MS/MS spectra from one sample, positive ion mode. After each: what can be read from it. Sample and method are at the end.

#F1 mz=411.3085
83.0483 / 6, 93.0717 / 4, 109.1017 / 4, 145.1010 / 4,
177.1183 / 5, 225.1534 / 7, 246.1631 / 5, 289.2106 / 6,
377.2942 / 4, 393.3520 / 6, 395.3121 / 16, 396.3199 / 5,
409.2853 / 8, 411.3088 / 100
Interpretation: Low-mass fragments fit 145.1010 C11H13+, 109.1017 C8H13+. Formula: undetermined. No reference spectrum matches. Retention time: 443 s.

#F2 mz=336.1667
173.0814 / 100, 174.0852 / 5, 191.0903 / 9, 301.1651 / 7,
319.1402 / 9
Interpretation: Best ion formula, uncertain: C15H22N5O4+. (p = 0.64). Retention time: 200 s.
Assigned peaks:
  319.1402: C15H19N4O4+

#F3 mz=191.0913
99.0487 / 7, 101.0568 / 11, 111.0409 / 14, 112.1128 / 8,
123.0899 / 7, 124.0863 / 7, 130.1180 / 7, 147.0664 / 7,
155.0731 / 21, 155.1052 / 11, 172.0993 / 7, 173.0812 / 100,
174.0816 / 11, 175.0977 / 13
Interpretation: Likely formula C8H14O5 ([M+H]+, ion C8H15O5+). (p = 0.73). Retention time: 114 s.
Assigned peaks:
  173.0812: C8H13O4+

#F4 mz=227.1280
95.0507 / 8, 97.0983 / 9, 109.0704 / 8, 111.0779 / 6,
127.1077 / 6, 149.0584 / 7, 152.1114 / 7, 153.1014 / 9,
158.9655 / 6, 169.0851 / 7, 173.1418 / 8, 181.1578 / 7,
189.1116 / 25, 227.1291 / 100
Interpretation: Best ion formula, uncertain: C12H19O4+. The call may need more than this one scan. Retention time: 486 s.

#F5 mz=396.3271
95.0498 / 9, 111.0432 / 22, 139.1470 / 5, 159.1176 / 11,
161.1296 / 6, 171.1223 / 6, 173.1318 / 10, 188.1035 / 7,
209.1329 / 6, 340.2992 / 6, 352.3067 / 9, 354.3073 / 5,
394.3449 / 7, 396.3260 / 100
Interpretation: Low-mass fragments fit 159.1176 C12H15+, 139.1470 C10H19+, 95.0498 C6H7O+. Formula: undetermined. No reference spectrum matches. Retention time: 494 s.

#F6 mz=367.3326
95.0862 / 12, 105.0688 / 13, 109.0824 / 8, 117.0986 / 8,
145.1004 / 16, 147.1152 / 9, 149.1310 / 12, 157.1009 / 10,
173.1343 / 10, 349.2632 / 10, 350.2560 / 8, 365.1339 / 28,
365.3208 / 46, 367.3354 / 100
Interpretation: Best ion formula, uncertain: C27H43+. A better scan would help confirm this. Retention time: 500 s.

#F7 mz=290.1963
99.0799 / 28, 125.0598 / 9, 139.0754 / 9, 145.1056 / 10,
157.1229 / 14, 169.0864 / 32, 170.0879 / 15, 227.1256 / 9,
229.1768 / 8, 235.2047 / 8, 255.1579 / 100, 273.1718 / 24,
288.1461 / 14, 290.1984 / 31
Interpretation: Best ion formula, uncertain: C14H28NO5+. (p = 0.60). Retention time: 215 s.
Assigned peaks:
  99.0799: C6H11O+
  125.0598: C7H9O2+
  139.0754: C8H11O2+
  157.1229: C9H17O2+
  255.1579: C14H23O4+
  290.1984: precursor

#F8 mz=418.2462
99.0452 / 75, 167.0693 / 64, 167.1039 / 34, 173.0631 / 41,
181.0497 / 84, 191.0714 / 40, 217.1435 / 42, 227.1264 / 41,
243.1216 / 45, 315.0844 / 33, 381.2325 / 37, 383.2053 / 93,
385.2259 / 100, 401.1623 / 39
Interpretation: Formula: undetermined. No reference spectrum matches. Retention time: 244 s.

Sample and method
Organism listed for the study: Homo sapiens
Instrument: maXis
Preparation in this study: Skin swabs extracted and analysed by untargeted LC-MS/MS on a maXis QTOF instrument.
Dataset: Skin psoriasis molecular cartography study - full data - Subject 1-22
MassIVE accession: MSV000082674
